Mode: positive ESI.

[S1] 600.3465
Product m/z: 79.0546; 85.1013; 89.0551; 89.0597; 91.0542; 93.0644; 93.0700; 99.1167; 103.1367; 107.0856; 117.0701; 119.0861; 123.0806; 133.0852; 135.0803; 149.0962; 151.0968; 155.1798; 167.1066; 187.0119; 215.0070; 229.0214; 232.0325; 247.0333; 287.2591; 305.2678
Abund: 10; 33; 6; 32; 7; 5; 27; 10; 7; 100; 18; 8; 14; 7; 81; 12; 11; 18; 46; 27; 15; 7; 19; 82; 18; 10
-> Low-mass fragments fit 155.1798 C11H23+, 151.0968 C6H15O4+, 149.0962 C10H13O+, 135.0803 C9H11O+, 123.0806 C8H11O+, 119.0861 C9H11+, 117.0701 C9H9+, 107.0856 C8H11+, 99.1167 C7H15+, 93.0700 C7H9+, 91.0542 C7H7+, 89.0597 C4H9O2+, 85.1013 C6H13+, 79.0546 C6H7+. Elutes at 446 s.

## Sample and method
Source given for the study: environmental samples
Instrument: Q Exactive
Study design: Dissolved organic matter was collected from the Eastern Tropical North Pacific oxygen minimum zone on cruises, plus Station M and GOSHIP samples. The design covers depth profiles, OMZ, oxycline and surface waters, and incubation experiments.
Extract: solid phase extraction (PPL), methanol
Method: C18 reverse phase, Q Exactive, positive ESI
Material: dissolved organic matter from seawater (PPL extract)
Dataset: Lab ETNP 2017 and 2018
Accession: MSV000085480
